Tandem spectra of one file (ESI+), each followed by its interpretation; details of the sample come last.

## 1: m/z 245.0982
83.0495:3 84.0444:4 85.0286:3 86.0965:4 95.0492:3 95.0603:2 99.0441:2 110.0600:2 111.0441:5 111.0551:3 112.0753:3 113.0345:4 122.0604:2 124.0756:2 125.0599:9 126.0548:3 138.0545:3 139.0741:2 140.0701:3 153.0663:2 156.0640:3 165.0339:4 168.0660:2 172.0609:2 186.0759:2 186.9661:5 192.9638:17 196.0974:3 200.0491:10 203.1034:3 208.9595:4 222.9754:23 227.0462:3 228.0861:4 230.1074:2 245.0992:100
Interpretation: No confident match or formula. RT 54 s.

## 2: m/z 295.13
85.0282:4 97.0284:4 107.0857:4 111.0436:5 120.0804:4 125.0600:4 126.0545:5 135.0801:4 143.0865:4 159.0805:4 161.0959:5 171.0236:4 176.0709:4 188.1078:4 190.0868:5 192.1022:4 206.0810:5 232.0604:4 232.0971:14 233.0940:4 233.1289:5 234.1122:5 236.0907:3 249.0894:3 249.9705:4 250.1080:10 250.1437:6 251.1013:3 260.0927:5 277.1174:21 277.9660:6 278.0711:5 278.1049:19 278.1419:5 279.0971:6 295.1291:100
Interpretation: Small ions: 143.0865 C11H11+, 120.0804 C8H10N+, 107.0857 C8H11+, 85.0282 C4H5O2+. Often a marker: 120.0804 (phenylalanine immonium); isomers are possible. RT 58 s.

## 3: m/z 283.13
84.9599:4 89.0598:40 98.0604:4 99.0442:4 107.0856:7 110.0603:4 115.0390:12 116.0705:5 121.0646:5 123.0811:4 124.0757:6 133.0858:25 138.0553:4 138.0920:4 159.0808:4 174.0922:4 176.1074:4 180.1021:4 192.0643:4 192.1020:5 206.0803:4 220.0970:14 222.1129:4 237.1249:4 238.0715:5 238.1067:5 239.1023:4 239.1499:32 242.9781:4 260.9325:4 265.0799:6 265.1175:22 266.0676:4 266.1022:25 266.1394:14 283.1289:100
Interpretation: Small ions: 138.0920 C8H12NO+, 123.0811 C8H11O+, 116.0705 C5H10NO2+, 115.0390 C5H7O3+, 107.0856 C8H11+, 89.0598 C4H9O2+. Often a marker: 89.0598 (polyethylene glycol unit); isomers are possible. RT 62 s.

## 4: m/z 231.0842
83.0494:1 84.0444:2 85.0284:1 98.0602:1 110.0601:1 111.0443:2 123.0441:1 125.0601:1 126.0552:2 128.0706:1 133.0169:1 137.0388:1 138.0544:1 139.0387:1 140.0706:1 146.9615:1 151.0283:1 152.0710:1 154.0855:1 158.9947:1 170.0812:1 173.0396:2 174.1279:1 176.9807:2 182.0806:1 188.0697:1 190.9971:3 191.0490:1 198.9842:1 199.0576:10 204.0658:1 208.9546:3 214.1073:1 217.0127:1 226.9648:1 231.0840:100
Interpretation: Likely inorganic or metal-containing ion. This scan alone may not settle the call. Confidence 0.75. RT 52 s.

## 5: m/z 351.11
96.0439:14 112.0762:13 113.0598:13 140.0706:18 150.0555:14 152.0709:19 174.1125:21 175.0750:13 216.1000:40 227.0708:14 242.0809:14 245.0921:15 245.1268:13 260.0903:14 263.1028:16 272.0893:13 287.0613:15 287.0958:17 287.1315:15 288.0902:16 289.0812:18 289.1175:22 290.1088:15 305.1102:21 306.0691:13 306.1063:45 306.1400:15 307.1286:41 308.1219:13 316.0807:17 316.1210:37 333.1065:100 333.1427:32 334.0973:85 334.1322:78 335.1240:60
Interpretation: Unassigned. RT 60 s.

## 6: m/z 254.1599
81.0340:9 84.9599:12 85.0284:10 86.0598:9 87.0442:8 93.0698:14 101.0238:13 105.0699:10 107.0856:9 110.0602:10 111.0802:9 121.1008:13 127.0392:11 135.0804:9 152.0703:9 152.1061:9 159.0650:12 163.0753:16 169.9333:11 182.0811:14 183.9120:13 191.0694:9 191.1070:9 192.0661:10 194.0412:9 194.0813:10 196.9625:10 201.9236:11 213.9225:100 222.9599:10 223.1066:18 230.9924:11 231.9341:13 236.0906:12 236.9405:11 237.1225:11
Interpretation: Likely inorganic or metal-containing ion. This scan alone may not settle the call. Confidence 0.78. RT 55 s.

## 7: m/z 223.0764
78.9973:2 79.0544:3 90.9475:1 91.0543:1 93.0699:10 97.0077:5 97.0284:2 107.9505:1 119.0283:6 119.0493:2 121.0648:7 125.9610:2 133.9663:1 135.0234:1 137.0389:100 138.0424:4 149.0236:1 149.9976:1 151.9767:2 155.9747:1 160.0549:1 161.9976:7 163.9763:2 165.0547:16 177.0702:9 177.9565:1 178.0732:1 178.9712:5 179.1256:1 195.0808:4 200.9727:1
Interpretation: No annotation. RT 53 s.

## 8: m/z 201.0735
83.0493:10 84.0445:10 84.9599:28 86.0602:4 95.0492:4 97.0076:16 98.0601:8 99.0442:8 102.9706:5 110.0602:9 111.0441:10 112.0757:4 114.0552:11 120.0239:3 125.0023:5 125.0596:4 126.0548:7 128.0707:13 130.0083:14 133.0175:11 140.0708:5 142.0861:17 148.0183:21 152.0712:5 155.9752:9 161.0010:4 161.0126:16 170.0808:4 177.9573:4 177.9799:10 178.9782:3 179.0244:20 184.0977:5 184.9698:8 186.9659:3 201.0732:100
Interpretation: Reads as calcium adduct ion (CaC7H17N2S+). Confidence 0.51. RT 55 s.

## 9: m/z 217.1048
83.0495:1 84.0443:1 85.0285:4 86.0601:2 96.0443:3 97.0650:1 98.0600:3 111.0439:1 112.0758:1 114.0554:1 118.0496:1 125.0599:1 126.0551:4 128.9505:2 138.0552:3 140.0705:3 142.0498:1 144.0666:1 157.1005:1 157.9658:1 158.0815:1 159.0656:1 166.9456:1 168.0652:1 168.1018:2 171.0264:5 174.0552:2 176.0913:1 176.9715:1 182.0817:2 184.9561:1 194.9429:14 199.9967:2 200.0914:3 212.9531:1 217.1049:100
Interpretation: Likely inorganic or metal-containing ion. This scan alone may not settle the call. Confidence 0.75. RT 61 s.

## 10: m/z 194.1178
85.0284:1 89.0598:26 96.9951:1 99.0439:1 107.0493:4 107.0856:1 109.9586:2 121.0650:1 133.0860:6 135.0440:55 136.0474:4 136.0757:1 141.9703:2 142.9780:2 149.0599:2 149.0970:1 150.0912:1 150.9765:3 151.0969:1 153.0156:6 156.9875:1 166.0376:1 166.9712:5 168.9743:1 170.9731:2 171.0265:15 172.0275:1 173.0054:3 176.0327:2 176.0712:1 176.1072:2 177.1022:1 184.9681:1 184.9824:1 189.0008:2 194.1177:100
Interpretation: Small ions: 89.0598 C4H9O2+. Often a marker: 89.0598 (polyethylene glycol unit); isomers are possible. RT 59 s.

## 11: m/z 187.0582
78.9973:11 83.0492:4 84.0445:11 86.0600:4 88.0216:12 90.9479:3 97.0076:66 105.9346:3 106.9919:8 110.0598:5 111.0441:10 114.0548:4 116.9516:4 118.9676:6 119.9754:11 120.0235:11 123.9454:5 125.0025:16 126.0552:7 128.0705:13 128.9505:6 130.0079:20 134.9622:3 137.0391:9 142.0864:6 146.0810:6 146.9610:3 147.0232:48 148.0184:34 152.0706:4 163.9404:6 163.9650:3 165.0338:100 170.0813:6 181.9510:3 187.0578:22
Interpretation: Small ions: 84.0445 C4H6NO+. RT 53 s.

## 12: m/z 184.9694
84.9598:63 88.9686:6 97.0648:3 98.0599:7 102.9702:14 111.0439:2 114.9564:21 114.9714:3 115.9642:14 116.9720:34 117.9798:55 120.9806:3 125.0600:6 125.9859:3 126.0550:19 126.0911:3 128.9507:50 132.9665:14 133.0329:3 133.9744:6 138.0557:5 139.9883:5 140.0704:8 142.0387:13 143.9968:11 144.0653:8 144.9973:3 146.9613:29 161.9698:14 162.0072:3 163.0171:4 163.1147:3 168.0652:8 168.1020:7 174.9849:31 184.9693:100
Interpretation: Likely inorganic or metal-containing ion. Confidence 0.80. RT 56 s.

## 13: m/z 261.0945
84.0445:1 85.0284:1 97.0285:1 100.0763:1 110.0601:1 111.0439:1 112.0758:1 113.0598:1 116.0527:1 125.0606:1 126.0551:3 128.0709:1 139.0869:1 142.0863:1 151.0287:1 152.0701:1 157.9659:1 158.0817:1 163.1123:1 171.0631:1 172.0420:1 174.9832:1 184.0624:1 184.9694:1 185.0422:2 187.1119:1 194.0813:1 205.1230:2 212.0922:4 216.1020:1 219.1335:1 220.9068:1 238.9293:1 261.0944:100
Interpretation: Small ions: 125.0606 C7H9O2+, 100.0763 C5H10NO+, 85.0284 C4H5O2+, 84.0445 C4H6NO+. RT 53 s.

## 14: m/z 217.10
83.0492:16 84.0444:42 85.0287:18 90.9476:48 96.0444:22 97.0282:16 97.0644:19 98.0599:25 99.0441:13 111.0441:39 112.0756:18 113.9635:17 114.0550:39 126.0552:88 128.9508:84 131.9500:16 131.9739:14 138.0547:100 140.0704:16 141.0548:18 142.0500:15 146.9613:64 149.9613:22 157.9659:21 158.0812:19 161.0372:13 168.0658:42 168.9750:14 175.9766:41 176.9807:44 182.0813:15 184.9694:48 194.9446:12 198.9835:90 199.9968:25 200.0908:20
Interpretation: Small ions: 114.0550 C5H8NO2+, 85.0287 C4H5O2+, 84.0444 C4H6NO+. Often a marker: 84.0444 (glutamate or glutamine fragment); isomers are possible. RT 55 s.

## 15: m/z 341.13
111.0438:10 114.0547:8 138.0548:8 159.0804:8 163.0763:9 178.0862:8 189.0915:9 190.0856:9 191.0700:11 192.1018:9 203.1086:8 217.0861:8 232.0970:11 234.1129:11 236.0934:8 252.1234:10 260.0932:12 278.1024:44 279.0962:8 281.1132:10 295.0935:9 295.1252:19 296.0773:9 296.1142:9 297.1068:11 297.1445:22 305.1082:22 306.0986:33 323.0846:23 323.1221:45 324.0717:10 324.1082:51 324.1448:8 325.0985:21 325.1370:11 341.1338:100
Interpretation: Likely metal adduct ion. Confidence 0.55. RT 63 s.

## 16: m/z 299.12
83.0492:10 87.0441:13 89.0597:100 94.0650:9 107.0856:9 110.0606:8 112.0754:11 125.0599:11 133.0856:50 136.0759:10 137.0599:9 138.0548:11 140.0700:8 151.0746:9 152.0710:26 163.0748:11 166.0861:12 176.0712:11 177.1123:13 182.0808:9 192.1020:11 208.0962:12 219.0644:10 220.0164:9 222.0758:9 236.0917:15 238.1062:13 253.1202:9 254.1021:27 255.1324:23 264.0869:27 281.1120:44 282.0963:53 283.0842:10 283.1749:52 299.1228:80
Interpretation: Reads as calcium adduct ion (CaC10H27O5S+). Confidence 0.58. RT 61 s.

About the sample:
Source given for the study: environmental samples
MS platform: Q Exactive
Preparation in this study: Seawater extracted on PPL solid-phase cartridges, eluted with methanol; LC-MS/MS in positive mode on a Q Exactive.
Method: positive mode
Extract: PPL solid-phase extraction
Material: seawater dissolved organic matter
Dataset: Marine DOM Hawaii K-Bay Survey
